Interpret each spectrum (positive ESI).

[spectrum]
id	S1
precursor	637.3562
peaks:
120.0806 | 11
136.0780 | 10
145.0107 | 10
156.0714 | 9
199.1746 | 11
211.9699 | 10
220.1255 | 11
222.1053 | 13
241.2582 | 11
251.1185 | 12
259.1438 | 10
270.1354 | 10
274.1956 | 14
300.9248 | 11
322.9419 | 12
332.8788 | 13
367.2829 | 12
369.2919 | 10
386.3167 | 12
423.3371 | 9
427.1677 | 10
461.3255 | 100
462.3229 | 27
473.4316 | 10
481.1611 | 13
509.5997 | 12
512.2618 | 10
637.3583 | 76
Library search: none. No formula scored well. Mass differences fit C6H8O6 to 461.3255. Fragments with one fitting formula: 120.0806 C8H10N+. Elutes at 328 s.

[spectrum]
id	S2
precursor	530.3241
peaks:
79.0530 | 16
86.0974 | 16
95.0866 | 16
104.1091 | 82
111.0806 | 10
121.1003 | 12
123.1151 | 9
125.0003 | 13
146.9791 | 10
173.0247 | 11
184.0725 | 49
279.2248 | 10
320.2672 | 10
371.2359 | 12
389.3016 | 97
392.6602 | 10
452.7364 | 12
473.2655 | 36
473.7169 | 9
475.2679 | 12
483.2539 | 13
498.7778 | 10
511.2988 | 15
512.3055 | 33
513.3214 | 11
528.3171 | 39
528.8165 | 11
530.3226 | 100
Best ion formula, uncertain: C27H49NO7P+. Elutes at 496 s.

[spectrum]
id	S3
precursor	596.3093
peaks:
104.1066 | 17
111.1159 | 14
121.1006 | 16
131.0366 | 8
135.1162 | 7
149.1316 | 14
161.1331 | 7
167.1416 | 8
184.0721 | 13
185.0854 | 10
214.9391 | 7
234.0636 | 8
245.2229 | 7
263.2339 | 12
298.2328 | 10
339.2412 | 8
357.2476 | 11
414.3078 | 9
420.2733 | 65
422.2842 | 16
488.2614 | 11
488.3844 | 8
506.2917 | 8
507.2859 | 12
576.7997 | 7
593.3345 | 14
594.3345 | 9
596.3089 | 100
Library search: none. No formula scored well. Fragments with one fitting formula: 161.1331 C12H17+, 135.1162 C10H15+, 121.1006 C9H13+, 104.1066 C5H14NO+. Elutes at 333 s.

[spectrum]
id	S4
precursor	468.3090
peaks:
85.0302 | 2
86.0982 | 5
124.9988 | 5
150.0322 | 2
161.1307 | 2
184.0730 | 100 C5H15NO4P+
185.0780 | 10
197.8520 | 2
216.1278 | 3
225.0737 | 2
235.1499 | 2
238.1253 | 2
241.0958 | 2
265.2870 | 2
285.2394 | 2
289.8585 | 3
301.2136 | 2
318.1768 | 2
345.0920 | 2
361.2061 | 2
365.0220 | 2
379.1538 | 2
381.0602 | 3
411.2385 | 2
450.2856 | 4
451.2037 | 2
451.2866 | 2
468.3085 | 30 precursor
Ion formula C22H47NO7P+; adduct and structure open. Class: Glycerophospholipids. This scan alone may not settle the call. (p = 0.98). Elutes at 418 s.

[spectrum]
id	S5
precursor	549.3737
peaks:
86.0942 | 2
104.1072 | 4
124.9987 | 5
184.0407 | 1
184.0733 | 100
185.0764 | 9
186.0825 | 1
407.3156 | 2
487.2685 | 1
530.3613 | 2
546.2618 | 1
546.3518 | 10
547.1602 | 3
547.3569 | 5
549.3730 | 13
A weak lead: LPC 20:2, C28H54NO7P, [M+H]+. The selected precursor is its M+1 isotope peak. (p = 0.63). Elutes at 496 s.

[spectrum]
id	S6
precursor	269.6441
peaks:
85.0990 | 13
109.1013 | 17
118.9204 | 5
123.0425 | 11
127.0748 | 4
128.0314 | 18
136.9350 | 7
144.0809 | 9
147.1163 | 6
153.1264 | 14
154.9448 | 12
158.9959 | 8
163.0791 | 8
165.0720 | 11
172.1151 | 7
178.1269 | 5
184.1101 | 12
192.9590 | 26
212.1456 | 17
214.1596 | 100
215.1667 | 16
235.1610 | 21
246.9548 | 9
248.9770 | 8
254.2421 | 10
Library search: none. No formula scored well. Elutes at 521 s.

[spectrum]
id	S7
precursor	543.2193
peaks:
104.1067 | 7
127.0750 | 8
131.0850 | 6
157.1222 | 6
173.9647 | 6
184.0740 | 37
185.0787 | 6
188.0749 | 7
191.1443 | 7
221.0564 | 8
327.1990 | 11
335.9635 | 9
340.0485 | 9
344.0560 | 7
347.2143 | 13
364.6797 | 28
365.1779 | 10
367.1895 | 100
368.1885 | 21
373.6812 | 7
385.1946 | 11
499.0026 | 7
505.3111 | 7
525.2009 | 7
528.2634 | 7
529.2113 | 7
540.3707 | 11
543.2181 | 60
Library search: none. No formula scored well. Fragments with one fitting formula: 157.1222 C9H17O2+, 131.0850 C10H11+, 104.1067 C5H14NO+. Elutes at 417 s.

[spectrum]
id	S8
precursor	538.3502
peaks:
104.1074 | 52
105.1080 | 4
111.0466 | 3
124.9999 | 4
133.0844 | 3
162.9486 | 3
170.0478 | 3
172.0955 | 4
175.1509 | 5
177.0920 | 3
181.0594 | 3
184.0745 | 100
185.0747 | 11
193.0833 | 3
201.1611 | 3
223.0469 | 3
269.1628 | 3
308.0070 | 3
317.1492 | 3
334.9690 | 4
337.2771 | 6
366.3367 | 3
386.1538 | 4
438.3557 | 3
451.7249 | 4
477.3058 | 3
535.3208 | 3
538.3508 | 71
Best ion formula, uncertain: C26H53NO8P+. This ion alone may not settle the call. Elutes at 443 s.

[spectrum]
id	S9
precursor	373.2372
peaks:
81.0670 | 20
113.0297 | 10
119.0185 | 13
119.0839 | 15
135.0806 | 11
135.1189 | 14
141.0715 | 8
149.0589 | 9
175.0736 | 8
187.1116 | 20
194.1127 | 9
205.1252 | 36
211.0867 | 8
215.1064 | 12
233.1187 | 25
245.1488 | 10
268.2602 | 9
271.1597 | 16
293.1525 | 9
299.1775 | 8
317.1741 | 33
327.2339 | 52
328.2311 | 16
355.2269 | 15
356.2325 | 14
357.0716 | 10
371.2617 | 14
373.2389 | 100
Best ion formula, uncertain: C23H33O4+. Elutes at 542 s.

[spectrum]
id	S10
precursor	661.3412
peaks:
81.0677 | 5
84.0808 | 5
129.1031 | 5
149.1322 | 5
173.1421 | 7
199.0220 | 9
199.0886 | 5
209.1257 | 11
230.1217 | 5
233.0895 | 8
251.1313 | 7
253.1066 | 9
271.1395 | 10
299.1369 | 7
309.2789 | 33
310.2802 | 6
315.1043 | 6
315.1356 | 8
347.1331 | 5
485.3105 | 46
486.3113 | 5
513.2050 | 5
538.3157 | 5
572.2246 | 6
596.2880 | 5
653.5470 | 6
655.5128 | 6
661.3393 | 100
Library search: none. No formula scored well. Mass differences fit C6H8O6 to 485.3105. Fragments with one fitting formula: 149.1322 C11H17+, 84.0808 C5H10N+. Elutes at 385 s.

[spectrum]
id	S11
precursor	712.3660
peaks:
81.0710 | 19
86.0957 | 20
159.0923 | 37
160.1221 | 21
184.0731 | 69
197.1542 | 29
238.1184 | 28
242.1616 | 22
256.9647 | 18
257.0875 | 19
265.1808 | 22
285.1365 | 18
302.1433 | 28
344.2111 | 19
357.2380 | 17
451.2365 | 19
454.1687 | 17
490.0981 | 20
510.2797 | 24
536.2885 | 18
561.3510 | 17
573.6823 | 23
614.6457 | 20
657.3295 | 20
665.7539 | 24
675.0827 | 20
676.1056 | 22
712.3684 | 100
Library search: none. No formula scored well. Fragments with one fitting formula: 159.0923 C10H11N2+, 86.0957 C5H12N+. Elutes at 329 s.

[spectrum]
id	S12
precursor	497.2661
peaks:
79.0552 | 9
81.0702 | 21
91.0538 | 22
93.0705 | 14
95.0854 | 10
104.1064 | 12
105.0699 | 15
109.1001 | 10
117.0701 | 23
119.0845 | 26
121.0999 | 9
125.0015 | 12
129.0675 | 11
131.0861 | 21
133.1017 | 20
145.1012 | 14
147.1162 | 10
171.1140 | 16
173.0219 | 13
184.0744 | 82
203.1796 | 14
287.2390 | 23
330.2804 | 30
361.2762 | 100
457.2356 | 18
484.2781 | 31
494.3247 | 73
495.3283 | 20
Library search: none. No formula scored well. Fragments with one fitting formula: 147.1162 C11H15+, 145.1012 C11H13+, 133.1017 C10H13+, 131.0861 C10H11+, 117.0701 C9H9+, 105.0699 C8H9+, 104.1064 C5H14NO+, 95.0854 C7H11+, 93.0705 C7H9+, 91.0538 C7H7+, 81.0702 C6H9+. Elutes at 456 s.

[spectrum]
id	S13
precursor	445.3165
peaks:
83.0850 | 38 C6H11+
85.0302 | 18
85.0998 | 25
97.1012 | 86 C7H13+
109.1002 | 16 C8H13+
111.1168 | 86 C8H15+
112.1210 | 11
125.1316 | 52 C9H17+
126.1388 | 12
131.0330 | 22 C5H7O4+
139.1515 | 19
141.1630 | 14 C10H21+
142.0243 | 11
153.1663 | 10
159.0281 | 27 C6H7O5+
169.2008 | 10
181.1958 | 20 C13H25+
195.2144 | 11
210.1158 | 11
251.2822 | 13
257.0975 | 10
269.1666 | 12
269.2837 | 62 C18H37O+
287.2946 | 100 C18H39O2+
288.2995 | 13
301.2430 | 11
313.1472 | 11
386.2987 | 11
Best ion formula, uncertain: C24H45O7+. (p = 0.80). Elutes at 384 s.

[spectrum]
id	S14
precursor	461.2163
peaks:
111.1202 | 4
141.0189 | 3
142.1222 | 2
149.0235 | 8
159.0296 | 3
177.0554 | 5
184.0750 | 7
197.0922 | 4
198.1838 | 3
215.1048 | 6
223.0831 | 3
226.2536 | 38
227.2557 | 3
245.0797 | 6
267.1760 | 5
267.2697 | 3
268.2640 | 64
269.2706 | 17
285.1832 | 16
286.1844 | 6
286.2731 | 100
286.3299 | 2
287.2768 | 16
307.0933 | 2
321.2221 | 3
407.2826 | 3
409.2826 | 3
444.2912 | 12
Best ion formula, uncertain: C25H33O8+. This scan alone may not settle the call. Some main peaks are unassigned, so the spectrum may be mixed. Elutes at 360 s.

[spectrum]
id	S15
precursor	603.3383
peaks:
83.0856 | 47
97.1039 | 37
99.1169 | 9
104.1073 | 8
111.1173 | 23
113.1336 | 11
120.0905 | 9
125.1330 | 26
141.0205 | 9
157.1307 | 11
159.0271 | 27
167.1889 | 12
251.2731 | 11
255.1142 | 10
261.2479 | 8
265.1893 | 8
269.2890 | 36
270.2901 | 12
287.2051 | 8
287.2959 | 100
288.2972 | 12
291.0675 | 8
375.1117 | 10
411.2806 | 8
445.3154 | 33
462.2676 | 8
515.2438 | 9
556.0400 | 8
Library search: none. No formula scored well. Fragments with one fitting formula: 125.1330 C9H17+, 111.1173 C8H15+, 104.1073 C5H14NO+, 99.1169 C7H15+, 83.0856 C6H11+. Elutes at 385 s.

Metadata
Species: Homo sapiens
Acquired on: maXis 4G
Study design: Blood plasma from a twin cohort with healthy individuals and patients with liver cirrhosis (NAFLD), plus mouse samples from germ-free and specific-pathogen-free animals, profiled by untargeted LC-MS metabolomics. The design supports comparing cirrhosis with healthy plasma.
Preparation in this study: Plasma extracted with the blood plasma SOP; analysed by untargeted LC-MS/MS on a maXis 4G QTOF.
Clinical group: healthy
Material: blood plasma
Study: Nobel twin study blood plasma
